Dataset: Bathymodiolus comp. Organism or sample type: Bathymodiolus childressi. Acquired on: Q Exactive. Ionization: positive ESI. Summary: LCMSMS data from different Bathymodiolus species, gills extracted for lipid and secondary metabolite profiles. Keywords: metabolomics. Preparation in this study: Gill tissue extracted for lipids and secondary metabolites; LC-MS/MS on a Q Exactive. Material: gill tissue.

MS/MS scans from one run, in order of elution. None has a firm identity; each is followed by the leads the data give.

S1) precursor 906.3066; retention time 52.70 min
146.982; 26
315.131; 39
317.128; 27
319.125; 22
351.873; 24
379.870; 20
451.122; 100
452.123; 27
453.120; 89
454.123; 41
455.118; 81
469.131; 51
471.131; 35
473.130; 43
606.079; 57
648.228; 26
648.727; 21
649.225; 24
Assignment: Unknown.

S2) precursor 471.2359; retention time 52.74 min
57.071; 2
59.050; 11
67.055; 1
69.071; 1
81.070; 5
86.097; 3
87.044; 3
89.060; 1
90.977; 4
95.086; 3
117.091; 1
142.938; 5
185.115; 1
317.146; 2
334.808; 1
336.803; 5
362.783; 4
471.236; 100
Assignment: Fragments with one fitting formula: 117.091 C6H13O2+, 95.086 C7H11+, 89.060 C4H9O2+, 87.044 C4H7O2+, 86.097 C5H12N+, 81.070 C6H9+, 67.055 C5H7+.

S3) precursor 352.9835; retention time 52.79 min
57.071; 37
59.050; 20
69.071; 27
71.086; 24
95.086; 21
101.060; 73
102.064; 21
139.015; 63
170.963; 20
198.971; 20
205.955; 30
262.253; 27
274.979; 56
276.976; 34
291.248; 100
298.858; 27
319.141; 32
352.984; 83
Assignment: Fragments with one fitting formula: 101.060 C5H9O2+, 95.086 C7H11+, 71.086 C5H11+, 69.071 C5H9+, 59.050 C3H7O+.

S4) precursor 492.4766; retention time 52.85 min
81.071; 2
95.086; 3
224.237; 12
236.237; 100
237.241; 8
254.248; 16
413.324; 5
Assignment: Tentatively the lipid Cer 32:1;O2 (C32H63NO3, [M+H-H2O]+).
Peak assignments: 224.237: C15H30N+; 236.237: C16H30N+; 254.248: C16H32NO+

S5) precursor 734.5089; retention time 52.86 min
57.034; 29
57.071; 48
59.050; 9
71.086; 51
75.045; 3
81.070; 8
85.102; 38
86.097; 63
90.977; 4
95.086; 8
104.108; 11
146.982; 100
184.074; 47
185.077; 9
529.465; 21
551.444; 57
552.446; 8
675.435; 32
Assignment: C40H74NNaO7P+; most likely C40H74NO7P as [M+Na]+. No structure assigned. Class: Glycerophospholipids.
Peak assignments: 57.034: C3H5O+; 57.071: C4H9+; 59.050: C3H7O+; 71.086: C5H11+; 81.070: C6H9+; 85.102: C6H13+; 86.097: C5H12N+; 95.086: C7H11+; 104.108: C5H14NO+; 146.982: C2H5NaO4P+; 529.465: C35H61O3+

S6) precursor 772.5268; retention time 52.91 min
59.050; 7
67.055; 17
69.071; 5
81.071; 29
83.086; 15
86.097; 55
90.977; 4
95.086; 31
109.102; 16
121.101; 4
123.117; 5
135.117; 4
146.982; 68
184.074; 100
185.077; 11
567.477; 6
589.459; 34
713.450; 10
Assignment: Fragments with one fitting formula: 109.102 C8H13+, 95.086 C7H11+, 86.097 C5H12N+, 83.086 C6H11+, 81.071 C6H9+, 69.071 C5H9+, 67.055 C5H7+, 59.050 C3H7O+.

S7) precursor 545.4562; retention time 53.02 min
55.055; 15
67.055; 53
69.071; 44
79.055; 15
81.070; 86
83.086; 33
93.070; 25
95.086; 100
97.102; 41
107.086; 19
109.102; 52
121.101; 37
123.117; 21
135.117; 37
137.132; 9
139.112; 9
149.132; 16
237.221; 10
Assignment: Ion formula probably C35H61O4+.
Peak assignments: 55.055: C4H7+; 67.055: C5H7+; 69.071: C5H9+; 79.055: C6H7+; 81.070: C6H9+; 83.086: C6H11+; 93.070: C7H9+; 95.086: C7H11+; 97.102: C7H13+; 107.086: C8H11+; 109.102: C8H13+; 121.101: C9H13+; 123.117: C9H15+; 135.117: C10H15+; 137.132: C10H17+; 139.112: C9H15O+; 149.132: C11H17+; 237.221: C16H29O+

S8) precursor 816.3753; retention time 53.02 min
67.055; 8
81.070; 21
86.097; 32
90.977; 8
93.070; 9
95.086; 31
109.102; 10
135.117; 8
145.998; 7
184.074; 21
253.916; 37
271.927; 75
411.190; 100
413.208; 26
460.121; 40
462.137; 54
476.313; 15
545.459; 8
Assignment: Fragments with one fitting formula: 135.117 C10H15+, 109.102 C8H13+, 95.086 C7H11+, 93.070 C7H9+, 86.097 C5H12N+, 81.070 C6H9+, 67.055 C5H7+.
